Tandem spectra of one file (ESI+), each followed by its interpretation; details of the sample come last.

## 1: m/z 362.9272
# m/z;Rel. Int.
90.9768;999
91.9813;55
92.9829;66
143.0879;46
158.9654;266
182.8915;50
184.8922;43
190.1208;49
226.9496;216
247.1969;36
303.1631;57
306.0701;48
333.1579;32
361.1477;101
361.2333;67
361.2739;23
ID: Likely inorganic or metal-containing ion. Confidence 0.80. It comes off at 7.0 min.

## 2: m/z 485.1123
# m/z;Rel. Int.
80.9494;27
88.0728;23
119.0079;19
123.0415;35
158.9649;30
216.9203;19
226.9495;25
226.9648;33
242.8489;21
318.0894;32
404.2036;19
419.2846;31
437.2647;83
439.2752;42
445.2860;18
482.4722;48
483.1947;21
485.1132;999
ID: Ion formula probably C23H21F3N2NaO3S+. This ion alone may not settle the call. It comes off at 6.8 min.

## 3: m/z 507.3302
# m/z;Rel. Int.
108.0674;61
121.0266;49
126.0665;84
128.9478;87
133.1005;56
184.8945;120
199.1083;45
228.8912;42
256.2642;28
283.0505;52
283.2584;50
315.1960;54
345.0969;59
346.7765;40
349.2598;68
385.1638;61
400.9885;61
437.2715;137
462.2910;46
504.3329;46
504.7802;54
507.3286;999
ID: Ion formula probably C29H47O7+. This scan alone may not settle the call. It comes off at 6.6 min.

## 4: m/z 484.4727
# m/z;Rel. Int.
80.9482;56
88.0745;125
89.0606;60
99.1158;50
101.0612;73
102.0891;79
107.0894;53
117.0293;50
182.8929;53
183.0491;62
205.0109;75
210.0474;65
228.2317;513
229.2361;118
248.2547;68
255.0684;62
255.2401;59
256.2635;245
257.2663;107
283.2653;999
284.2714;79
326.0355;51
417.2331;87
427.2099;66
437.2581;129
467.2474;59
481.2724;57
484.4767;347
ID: Ion formula probably C30H62NO3+. It comes off at 6.6 min.

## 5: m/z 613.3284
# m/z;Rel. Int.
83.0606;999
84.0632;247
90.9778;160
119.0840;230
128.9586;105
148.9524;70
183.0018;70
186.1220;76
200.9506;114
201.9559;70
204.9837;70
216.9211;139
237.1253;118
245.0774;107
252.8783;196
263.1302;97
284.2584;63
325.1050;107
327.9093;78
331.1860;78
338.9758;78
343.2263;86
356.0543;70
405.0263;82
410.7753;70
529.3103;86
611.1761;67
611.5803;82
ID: Ion formula probably C34H37N12+. This scan alone may not settle the call. Some main peaks are unassigned, so the spectrum may be mixed. It comes off at 6.9 min.

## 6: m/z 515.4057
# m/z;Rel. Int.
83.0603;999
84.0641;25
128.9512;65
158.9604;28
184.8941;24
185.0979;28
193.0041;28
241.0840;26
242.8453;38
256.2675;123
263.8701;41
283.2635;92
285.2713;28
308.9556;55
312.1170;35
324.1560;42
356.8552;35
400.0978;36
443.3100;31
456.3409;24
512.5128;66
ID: By mass alone: 83.0603 C4H7N2+. Ranked ion formulas (unconfirmed): C28H55N2O6+ (30% of fragment height). It comes off at 6.7 min.

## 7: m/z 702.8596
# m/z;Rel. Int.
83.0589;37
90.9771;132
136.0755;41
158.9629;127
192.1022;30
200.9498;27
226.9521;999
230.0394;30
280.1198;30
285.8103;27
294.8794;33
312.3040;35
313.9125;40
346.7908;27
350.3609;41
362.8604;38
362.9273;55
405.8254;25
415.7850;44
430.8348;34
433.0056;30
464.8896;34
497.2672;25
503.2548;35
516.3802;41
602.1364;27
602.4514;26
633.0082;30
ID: Reads as salt cluster ion (C7H14O21P2Na9+). This scan alone may not settle the call. Confidence 0.80. It comes off at 6.8 min.

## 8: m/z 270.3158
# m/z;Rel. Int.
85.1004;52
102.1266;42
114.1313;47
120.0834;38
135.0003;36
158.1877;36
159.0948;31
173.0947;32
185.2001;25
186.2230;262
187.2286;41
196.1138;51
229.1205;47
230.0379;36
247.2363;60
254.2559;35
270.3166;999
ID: The ion is C18H40N+. It comes off at 6.8 min.

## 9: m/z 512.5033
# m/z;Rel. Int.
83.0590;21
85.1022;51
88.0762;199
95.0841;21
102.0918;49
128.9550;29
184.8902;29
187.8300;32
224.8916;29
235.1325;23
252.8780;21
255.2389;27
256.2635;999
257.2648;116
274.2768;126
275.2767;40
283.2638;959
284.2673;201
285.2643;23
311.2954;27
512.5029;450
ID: The ion is C32H66NO3+. This scan alone may not settle the call. Confidence 0.95. It comes off at 6.7 min.
Fragment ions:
- 88.0762: C4H10NO+
- 102.0918: C5H12NO+
- 256.2635: C16H34NO+
- 283.2638: C18H35O2+
- 512.5029: C32H66NO3+ precursor

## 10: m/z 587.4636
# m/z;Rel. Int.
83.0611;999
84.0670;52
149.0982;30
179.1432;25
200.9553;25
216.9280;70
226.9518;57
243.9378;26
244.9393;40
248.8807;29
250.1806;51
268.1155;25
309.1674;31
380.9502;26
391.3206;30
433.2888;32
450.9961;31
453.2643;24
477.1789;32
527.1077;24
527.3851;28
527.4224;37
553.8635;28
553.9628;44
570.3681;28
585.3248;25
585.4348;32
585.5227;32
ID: By mass alone: 83.0611 C4H7N2+. Ranked ion formulas (unconfirmed): C32H63N2O7+ (34% of fragment height). It comes off at 7.0 min.

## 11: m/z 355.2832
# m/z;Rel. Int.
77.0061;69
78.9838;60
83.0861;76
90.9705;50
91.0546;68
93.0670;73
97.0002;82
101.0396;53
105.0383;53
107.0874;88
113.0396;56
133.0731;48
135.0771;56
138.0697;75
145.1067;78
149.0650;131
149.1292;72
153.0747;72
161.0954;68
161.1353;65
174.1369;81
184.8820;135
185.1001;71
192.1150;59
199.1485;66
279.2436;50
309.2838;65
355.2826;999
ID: Ion formula probably C21H39O4+. This scan alone may not settle the call. It comes off at 6.7 min.

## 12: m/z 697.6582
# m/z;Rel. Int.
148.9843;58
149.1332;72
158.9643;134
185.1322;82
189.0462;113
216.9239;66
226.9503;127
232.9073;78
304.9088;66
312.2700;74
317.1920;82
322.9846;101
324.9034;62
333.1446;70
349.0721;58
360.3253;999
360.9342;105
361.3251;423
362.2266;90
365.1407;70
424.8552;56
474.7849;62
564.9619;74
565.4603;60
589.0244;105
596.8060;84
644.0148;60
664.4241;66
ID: The ion is C44H86N2NaO2+. This scan alone may not settle the call. It comes off at 6.4 min.

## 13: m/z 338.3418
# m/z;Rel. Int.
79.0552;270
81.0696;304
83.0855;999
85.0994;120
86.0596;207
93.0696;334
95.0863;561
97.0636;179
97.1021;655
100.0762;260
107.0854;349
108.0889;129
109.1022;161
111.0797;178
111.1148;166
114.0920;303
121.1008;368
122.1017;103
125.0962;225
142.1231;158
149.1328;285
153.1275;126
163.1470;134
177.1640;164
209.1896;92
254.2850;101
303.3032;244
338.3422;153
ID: Likely formula C22H43NO ([M+H]+, ion C22H44NO+). Class: Fatty Acyls. Confidence 0.95. It comes off at 6.4 min.
Fragment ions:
- 79.0552: C6H7+
- 81.0696: C6H9+
- 83.0855: C6H11+
- 86.0596: C4H8NO+
- 93.0696: C7H9+
- 95.0863: C7H11+
- 97.1021: C7H13+
- 100.0762: C5H10NO+
- 107.0854: C8H11+
- 111.0797: C7H11O+
- 114.0920: C6H12NO+
- 121.1008: C9H13+
- 125.0962: C8H13O+
- 142.1231: C8H16NO+
- 149.1328: C11H17+
- 153.1275: C10H17O+
- 177.1640: C13H21+
- 209.1896: C14H25O+
- 254.2850: C17H36N+ (loss of C5H8O)
- 303.3032: C22H39+ (loss of H2O + NH3)
- 338.3422: C22H44NO+ precursor

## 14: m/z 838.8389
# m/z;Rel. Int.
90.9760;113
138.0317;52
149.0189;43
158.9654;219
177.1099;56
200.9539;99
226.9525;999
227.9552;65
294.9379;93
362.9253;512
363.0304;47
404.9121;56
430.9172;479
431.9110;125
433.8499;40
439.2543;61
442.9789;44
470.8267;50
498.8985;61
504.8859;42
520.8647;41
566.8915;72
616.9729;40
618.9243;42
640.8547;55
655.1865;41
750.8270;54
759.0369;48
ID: Reads as salt cluster ion (C12H12O24Na13+). Confidence 0.71. It comes off at 7.0 min.

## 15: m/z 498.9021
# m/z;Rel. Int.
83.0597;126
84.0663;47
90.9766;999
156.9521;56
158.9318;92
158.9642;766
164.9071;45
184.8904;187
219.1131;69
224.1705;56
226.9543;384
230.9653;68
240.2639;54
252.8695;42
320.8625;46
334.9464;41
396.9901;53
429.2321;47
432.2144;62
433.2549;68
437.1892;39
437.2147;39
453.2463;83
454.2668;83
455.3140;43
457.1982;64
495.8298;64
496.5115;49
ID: Likely inorganic or metal-containing ion. Confidence 0.80. It comes off at 6.9 min.

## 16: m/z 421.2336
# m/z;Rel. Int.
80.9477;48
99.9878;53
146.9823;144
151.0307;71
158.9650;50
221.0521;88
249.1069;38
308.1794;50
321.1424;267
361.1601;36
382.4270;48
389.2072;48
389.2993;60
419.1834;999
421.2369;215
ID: The ion is C18H39NaO7P+. Some main peaks are unassigned, so the spectrum may be mixed. It comes off at 6.4 min.

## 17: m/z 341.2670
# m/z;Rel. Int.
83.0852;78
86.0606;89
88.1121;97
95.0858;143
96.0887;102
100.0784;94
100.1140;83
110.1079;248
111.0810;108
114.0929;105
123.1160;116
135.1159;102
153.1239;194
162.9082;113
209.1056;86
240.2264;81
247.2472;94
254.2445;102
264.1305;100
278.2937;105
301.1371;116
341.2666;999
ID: Ion formula probably C20H37O4+. This scan alone may not settle the call. It comes off at 6.7 min.

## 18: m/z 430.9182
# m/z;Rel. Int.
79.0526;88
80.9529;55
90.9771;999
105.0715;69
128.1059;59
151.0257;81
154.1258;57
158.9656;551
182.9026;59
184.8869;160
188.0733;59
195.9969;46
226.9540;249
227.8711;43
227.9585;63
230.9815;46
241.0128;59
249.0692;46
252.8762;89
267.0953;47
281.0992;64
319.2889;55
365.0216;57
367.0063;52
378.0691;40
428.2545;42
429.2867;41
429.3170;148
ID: Likely inorganic or metal-containing ion. Confidence 0.80. It comes off at 6.8 min.

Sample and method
Source given for the study: multiple bacteria species
Instrument: maXis
Study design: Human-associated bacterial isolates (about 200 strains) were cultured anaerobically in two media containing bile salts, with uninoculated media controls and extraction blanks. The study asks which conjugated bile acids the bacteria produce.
Run details: material: bacterial culture; time: 72 h anaerobic incubation; method: polar C18 reverse phase, positive ESI, maXis Q-ToF; medium: reinforced clostridial medium with bile salts; strain: Bifidobacterium sp. MSTE12; extract: methanol
Study: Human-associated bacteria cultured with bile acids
